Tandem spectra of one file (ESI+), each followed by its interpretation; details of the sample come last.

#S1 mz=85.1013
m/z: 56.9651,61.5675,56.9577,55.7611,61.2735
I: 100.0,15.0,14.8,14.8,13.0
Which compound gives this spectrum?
Best ion formula, uncertain: C6H13+. This scan alone may not settle the call. Much of the strong signal is not assigned to this ion. The spectrum may be mixed. RT 32 s. Energy setting: 35.

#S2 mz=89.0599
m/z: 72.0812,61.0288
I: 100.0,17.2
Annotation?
C4H9O2+; most likely C4H8O2 as [M+H]+. No structure assigned. Much of the strong signal is not assigned to this ion. The spectrum may be mixed. RT 32 s. Energy setting: 35.

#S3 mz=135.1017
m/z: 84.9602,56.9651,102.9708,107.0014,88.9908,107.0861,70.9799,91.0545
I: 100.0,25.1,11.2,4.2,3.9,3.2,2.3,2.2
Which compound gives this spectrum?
Best ion formula, uncertain: C6H15O3+. Much of the strong signal is not assigned to this ion. The spectrum may be mixed. RT 32 s. Energy setting: 35.

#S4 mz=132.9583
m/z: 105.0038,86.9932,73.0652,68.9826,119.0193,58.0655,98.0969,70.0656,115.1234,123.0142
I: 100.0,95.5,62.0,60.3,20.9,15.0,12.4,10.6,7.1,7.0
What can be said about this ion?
No confident formula. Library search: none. The spectrum may be mixed. RT 32 s. Energy setting: 35.

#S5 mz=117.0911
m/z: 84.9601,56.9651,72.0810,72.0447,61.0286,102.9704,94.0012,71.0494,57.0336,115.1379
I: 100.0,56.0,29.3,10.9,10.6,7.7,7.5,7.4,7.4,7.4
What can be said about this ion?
C6H13O2+; most likely C6H12O2 as [M+H]+. No structure assigned. Much of the strong signal is not assigned to this ion. The spectrum may be mixed. RT 33 s. Energy setting: 35.

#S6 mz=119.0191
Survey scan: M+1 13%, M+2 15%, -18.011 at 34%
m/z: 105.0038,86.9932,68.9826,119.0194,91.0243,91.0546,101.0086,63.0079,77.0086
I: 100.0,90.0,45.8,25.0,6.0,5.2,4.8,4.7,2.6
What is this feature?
Probably not a sample metabolite as such: magnesium adduct ion, MgC2H7O4+. RT 33 s. Energy setting: 35.

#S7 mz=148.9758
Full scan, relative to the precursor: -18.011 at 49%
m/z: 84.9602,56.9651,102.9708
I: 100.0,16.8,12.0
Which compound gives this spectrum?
Reads as inorganic or metal-containing ion. RT 33 s. Energy setting: 35.

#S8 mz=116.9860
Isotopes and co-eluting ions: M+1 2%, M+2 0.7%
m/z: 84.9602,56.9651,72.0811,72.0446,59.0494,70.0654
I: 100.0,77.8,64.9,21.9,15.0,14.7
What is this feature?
Probably not a sample metabolite as such: calcium adduct ion, CaC2H5O3+. RT 34 s. Energy setting: 35.

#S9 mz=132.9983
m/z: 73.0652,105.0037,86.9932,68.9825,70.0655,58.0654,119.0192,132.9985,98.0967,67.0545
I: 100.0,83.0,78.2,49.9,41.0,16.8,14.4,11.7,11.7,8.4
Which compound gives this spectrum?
Probably not a sample metabolite as such: magnesium adduct ion, MgC2H5O5+. The spectrum may be mixed. RT 34 s. Energy setting: 35.

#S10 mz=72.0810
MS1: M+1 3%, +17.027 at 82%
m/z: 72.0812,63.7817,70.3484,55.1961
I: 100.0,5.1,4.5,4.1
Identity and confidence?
Best ion formula, uncertain: C4H10N+. This ion alone may not settle the call. RT 35 s. Energy setting: 35.

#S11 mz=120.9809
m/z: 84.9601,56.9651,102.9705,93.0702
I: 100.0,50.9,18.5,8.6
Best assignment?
Reads as inorganic or metal-containing ion. The spectrum may be mixed. RT 35 s. Energy setting: 35.

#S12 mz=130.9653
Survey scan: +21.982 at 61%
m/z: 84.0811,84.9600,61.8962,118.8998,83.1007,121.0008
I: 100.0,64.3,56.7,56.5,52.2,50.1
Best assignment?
Reads as inorganic or metal-containing ion. This scan alone may not settle the call. RT 35 s. Energy setting: 35.

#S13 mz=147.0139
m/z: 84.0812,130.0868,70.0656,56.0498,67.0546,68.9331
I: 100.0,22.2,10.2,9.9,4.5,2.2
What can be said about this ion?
No confident formula. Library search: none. The spectrum may be mixed. RT 36 s. Energy setting: 35.

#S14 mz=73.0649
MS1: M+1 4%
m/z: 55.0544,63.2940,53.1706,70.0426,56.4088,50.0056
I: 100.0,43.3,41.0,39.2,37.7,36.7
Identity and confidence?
The ion is C4H9O+. RT 36 s. Energy setting: 35.

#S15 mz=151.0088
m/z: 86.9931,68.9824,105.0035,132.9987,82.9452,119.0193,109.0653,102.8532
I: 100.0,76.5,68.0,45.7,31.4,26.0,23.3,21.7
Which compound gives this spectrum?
Probably not a sample metabolite as such: magnesium adduct ion, MgC2H7O6+. The spectrum may be mixed. RT 36 s. Energy setting: 35.

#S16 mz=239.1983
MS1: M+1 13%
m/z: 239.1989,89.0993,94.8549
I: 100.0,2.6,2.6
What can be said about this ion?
Best ion formula, uncertain: C13H28NaO2+. This ion alone may not settle the call. RT 36 s. Energy setting: 35.

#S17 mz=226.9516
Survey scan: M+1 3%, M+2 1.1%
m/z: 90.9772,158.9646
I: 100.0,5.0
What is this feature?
Probably not a sample metabolite as such: salt cluster ion, C3H3O6Na4+. RT 37 s. Energy setting: 35.

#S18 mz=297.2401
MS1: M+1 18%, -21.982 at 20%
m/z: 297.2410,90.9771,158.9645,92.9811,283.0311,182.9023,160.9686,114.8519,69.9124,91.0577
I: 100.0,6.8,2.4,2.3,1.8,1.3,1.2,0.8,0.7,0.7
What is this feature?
The ion is C16H34NaO3+. This ion alone may not settle the call. RT 37 s. Energy setting: 35.

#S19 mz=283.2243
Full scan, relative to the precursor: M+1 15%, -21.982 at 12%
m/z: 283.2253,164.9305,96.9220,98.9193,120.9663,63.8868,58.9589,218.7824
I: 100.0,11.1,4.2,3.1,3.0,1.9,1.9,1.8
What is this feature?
The ion is C15H32NaO3+. This ion alone may not settle the call. RT 37 s. Energy setting: 35.

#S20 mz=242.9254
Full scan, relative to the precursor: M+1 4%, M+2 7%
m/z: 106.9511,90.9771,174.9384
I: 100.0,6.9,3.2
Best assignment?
Reads as inorganic or metal-containing ion. RT 37 s. Energy setting: 35.

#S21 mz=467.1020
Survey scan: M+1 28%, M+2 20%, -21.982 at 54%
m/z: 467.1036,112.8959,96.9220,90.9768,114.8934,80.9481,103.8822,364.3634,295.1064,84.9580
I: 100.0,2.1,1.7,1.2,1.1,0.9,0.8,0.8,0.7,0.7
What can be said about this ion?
Reads as inorganic or metal-containing ion. RT 37 s. Energy setting: 35.

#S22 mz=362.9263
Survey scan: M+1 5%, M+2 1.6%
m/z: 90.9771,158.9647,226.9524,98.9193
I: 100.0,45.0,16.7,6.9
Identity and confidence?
Reads as inorganic or metal-containing ion. RT 38 s. Energy setting: 35.

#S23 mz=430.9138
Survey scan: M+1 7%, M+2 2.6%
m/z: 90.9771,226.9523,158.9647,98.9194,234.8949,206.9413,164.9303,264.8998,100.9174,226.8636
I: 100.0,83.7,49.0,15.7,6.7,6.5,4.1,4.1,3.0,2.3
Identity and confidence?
Probably not a sample metabolite as such: salt cluster ion, C6H6O12Na7+. RT 38 s. Energy setting: 35.

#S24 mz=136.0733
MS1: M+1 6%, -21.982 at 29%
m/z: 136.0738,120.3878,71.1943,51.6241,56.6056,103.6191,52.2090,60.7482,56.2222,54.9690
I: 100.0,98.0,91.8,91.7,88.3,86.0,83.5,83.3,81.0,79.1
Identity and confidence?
The ion is C6H11NNaO+. This ion alone may not settle the call. Much of the strong signal is not assigned to this ion. RT 38 s. Energy setting: 35.

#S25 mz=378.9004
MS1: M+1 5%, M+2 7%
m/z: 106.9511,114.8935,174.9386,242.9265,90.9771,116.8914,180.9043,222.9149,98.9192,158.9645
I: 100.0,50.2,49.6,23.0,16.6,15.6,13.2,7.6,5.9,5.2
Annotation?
Reads as inorganic or metal-containing ion. RT 38 s. Energy setting: 35.

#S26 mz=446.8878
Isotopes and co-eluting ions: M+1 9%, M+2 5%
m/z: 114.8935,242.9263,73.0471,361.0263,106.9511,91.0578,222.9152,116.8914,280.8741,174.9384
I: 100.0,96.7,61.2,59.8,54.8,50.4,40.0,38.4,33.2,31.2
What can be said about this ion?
Reads as inorganic or metal-containing ion. RT 38 s. Energy setting: 35.

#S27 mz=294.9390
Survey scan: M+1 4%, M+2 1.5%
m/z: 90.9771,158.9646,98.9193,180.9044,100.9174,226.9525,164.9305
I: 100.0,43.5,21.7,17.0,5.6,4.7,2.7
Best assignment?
Reads as inorganic or metal-containing ion. RT 38 s. Energy setting: 35.

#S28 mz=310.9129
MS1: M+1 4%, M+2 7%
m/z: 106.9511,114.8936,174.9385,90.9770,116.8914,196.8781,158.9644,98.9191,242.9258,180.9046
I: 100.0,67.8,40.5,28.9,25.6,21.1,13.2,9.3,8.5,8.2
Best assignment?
Reads as inorganic or metal-containing ion. RT 39 s. Energy setting: 35.

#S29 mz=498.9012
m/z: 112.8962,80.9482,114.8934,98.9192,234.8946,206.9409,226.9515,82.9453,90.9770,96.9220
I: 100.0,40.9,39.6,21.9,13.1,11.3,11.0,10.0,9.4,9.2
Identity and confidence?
Reads as inorganic or metal-containing ion. RT 39 s. Energy setting: 35.

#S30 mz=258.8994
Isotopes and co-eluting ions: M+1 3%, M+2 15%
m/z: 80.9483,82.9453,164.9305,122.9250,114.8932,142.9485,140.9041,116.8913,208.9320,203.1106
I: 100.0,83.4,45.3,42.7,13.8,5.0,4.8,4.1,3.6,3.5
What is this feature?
Reads as inorganic or metal-containing ion. RT 39 s. Energy setting: 35.

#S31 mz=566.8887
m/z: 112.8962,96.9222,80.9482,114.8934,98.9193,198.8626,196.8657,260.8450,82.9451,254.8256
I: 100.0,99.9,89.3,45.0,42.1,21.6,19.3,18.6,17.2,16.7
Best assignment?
Reads as inorganic or metal-containing ion. The spectrum may be mixed. RT 39 s. Energy setting: 35.

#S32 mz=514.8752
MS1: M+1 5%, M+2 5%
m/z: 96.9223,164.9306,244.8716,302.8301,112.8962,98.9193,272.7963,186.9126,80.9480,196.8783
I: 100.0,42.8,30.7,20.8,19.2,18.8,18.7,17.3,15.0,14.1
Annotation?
Reads as inorganic or metal-containing ion. RT 39 s. Energy setting: 35.

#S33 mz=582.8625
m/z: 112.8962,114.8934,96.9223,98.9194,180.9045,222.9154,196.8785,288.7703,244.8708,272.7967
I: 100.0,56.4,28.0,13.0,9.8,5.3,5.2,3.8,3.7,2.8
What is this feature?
Reads as inorganic or metal-containing ion. The spectrum may be mixed. RT 39 s. Energy setting: 35.

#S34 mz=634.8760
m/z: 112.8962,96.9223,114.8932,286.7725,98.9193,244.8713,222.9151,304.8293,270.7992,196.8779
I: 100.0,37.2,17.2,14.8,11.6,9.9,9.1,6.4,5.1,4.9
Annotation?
Reads as inorganic or metal-containing ion. The spectrum may be mixed. RT 39 s. Energy setting: 35.

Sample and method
Sample origin: Vibrio cholerae
Mass spectrometer: Thermo Fusion Orbitrap
Sample metadata: method: rp pos; strain: N16961 background; material: bacterial cells; sample source: Bacterial origin; factor: mutanat
Title: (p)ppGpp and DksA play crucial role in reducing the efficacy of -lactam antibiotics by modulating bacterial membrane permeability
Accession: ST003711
